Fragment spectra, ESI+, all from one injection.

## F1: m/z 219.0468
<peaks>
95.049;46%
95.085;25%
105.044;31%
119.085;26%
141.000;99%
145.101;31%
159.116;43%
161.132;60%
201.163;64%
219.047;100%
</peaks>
Diphenylsulfone, O=S(=O)(c1ccccc1)c1ccccc1; C12H10O2S, [M+H]+. No standard was run. Elutes at 11.6 min.

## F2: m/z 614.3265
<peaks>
70.065;19% [C4H8N+]
116.070;22% [C5H10NO2+]
183.149;49% [C10H19N2O+]
211.144;74% [C11H19N2O2+]
229.154;8% [C11H21N2O3+]
261.134;100% [C13H17N4O2+]
262.138;8%
289.129;63% [C14H17N4O3+]
326.207;12%
386.182;9%
</peaks>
Ion formula probably C30H44N7O7+. Elutes at 11.6 min.

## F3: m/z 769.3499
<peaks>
398.168;1% [C19H25N3NaO5+]
509.235;1%
511.248;1%
584.324;1%
626.291;4% [C33H41N5NaO6+ (C6H9NO3 lost)]
654.286;1% [C34H41N5NaO7+ (C5H9NO2 lost)]
672.298;15%
673.301;4%
725.362;1% [C38H50N6NaO7+ (CO2 lost)]
769.350;100% [precursor]
</peaks>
Ion C39H50N6NaO9+, likely [M+Na]+ of C39H50N6O9; structure open. Elutes at 11.6 min.

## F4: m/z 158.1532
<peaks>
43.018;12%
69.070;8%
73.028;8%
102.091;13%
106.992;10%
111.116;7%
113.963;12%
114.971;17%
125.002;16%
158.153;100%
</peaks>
Ion C9H20NO+, likely [M+H]+ of C9H19NO; structure open. Elutes at 11.6 min.

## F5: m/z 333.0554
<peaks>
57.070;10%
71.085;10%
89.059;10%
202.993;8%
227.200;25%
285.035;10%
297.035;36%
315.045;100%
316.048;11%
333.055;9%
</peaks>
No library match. Formula candidates: C11H13N2O10+, score 0.83. The first would be C11H12N2O10 as [M+H]+. Under C11H13N2O10+: fragments: 315.045 C11H11N2O9+, 297.035 C11H9N2O8+, 285.035 C10H9N2O8+, 202.993 C5H3N2O7+, 89.059 C4H9O2+, 57.070 C4H9+. Mass differences fit H2O to 315.045, 2 H2O to 297.035. Elutes at 11.6 min.

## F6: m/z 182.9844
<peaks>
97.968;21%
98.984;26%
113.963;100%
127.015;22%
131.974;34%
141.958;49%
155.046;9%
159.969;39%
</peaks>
Probably not a sample metabolite as such: iron adduct ion, FeC5H7N2O2+. Elutes at 11.6 min.

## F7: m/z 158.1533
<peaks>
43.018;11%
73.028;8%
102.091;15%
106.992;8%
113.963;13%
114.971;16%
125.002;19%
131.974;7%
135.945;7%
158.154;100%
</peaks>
Ion C9H20NO+, likely [M+H]+ of C9H19NO; structure open. Elutes at 11.6 min.

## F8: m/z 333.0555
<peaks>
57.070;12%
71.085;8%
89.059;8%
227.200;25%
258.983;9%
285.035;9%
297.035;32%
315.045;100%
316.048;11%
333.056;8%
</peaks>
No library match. Formula candidates: C12H17N2O5S2+, score 0.12. Mass differences fit H2O to 315.045, 2 H2O to 297.035. Fragments with one fitting formula: 89.059 C4H9O2+, 71.085 C5H11+, 57.070 C4H9+. Elutes at 11.6 min.

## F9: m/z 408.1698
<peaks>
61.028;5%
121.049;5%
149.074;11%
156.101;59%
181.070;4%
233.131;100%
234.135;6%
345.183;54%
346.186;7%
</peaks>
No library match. No formula scored well. Fragments with one fitting formula: 156.101 C8H14NO2+, 61.028 C2H5O2+. Elutes at 11.6 min.

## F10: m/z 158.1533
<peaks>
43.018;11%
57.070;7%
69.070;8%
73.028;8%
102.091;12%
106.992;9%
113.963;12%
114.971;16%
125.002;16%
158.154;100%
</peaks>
Ion C9H20NO+, likely [M+H]+ of C9H19NO; structure open. Elutes at 11.6 min.

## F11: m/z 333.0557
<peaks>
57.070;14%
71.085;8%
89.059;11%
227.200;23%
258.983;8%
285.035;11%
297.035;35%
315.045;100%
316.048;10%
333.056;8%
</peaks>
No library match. Formula candidates: C12H17N2O5S2+, score 0.53; C11H13N2O10+, score 0.35. The first would be C12H16N2O5S2 as [M+H]+. Under C12H17N2O5S2+: peaks explained: 315.045 C12H15N2O4S2+, 297.035 C12H13N2O3S2+, 285.035 C11H13N2O3S2+, 258.983 C8H7N2O4S2+, 89.059 C4H9O2+, 71.085 C5H11+, 57.070 C4H9+. Mass differences fit H2O to 315.045, 2 H2O to 297.035. Elutes at 11.6 min.

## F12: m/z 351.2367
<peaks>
57.070;10% [C4H9+]
59.049;11% [C3H7O+]
71.085;10% [C5H11+]
87.044;23% [C4H7O2+]
89.059;22% [C4H9O2+]
101.059;100% [C5H9O2+]
115.075;8% [C6H11O2+]
133.086;8% [C6H13O3+]
151.096;11% [C6H15O4+]
227.200;26% [C14H27O2+ (C3H8O5 lost)]
</peaks>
Ion C17H35O7+, likely [M+H]+ of C17H34O7; structure open. Elutes at 11.6 min.

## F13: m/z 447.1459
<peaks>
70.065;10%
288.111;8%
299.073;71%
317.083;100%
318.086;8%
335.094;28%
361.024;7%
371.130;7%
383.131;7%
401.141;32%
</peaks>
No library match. No formula scored well. Mass differences fit CH2O2 to 401.141. Fragments with one fitting formula: 70.065 C4H8N+. Elutes at 11.6 min.

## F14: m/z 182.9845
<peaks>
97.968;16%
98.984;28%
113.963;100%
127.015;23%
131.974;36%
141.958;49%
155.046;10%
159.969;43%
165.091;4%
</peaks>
Probably not a sample metabolite as such: iron adduct ion, FeC5H7N2O2+. Elutes at 11.7 min.

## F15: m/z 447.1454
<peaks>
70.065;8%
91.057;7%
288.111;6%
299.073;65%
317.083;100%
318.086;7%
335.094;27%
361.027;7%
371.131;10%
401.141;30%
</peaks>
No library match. No formula scored well. Mass differences fit CH2O2 to 401.141. Fragments with one fitting formula: 70.065 C4H8N+. Elutes at 11.7 min.

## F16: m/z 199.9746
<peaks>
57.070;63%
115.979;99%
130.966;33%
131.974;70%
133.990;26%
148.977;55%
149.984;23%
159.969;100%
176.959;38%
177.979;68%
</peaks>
Reads as inorganic or metal-containing ion. Elutes at 11.7 min.

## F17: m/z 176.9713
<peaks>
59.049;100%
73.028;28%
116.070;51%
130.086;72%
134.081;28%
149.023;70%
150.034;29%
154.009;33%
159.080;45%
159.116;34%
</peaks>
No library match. No formula scored well. Elutes at 11.7 min.

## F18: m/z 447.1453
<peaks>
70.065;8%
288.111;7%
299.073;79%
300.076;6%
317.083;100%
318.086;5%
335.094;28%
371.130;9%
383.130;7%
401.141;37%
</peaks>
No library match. No formula scored well. Mass differences fit CH2O2 to 401.141. Fragments with one fitting formula: 70.065 C4H8N+. Elutes at 11.7 min.

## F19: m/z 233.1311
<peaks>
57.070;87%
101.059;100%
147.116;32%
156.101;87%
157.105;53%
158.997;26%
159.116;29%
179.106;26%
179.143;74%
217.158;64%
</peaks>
Ion formula probably C10H21N2O2S+. This scan alone may not settle the call. Elutes at 11.7 min.

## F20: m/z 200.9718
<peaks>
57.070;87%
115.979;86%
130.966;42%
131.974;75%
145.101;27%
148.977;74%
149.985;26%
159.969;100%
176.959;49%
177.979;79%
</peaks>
Reads as inorganic or metal-containing ion. Elutes at 11.7 min.

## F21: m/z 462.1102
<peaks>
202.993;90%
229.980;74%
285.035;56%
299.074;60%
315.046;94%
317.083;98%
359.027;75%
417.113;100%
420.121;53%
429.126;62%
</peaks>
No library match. No formula scored well. Elutes at 11.7 min.

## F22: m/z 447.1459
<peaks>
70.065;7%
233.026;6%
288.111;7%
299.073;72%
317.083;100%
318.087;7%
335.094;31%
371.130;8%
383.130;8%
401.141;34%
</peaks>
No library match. No formula scored well. Mass differences fit CH2O2 to 401.141. Fragments with one fitting formula: 70.065 C4H8N+. Elutes at 11.7 min.

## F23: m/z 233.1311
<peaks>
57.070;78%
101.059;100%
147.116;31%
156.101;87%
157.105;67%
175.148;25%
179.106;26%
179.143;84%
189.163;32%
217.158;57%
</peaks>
Ion formula probably C10H21N2O2S+. This scan alone may not settle the call. Elutes at 11.7 min.

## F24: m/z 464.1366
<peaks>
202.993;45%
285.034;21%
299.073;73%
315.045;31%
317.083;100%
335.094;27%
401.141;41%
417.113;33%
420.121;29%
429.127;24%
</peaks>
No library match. No formula scored well. Mass differences fit C5H7NO3 to 335.094. Elutes at 11.7 min.

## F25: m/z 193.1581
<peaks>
46.065;77%
57.070;16% [C4H9+ (C9H12O lost)]
59.049;100% [C3H7O+ (C10H14 lost)]
133.101;15% [C10H13+ (C3H8O lost)]
135.116;19% [C10H15+ (C3H6O lost)]
136.075;16%
147.116;15% [C11H15+ (C2H6O lost)]
175.112;13%
175.148;21% [C13H19+ (H2O lost)]
193.158;48% [precursor]
</peaks>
Ion C13H21O+, likely [M+H]+ of C13H20O; structure open. Elutes at 11.7 min.

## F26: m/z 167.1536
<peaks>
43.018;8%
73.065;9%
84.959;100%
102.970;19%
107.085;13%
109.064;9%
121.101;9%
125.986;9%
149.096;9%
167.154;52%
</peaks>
Ion formula probably C10H19N2+. The call may need more than this one scan. Much of the strong signal is not assigned to this ion. Elutes at 11.7 min.

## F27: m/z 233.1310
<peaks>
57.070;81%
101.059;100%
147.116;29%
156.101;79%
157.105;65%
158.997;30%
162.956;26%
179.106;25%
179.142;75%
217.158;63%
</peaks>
Ion formula probably C10H21N2O2S+. This scan alone may not settle the call. Elutes at 11.7 min.

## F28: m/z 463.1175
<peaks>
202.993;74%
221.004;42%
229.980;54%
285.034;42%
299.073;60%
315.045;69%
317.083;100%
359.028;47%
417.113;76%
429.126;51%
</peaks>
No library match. Formula candidates: C18H27N2O8S2+, score 0.10. Mass differences fit CH2O2 to 417.113. Elutes at 11.7 min.

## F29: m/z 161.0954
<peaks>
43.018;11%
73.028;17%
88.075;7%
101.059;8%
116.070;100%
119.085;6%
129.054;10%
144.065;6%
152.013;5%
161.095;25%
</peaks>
Ion formula C11H13O+; adduct and structure open. May be an in-source fragment. Much of the strong signal is not assigned to this ion. Elutes at 11.7 min.

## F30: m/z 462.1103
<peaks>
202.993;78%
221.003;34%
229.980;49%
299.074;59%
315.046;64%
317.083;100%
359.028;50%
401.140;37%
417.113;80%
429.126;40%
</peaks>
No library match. No formula scored well. Elutes at 11.7 min.

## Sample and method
Source: Archangium primigenium
Mass spectrometer: Orbitrap Fusion
Run details: method: Orbitrap Fusion
Study: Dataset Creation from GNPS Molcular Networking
Tags: Archangium
Accession: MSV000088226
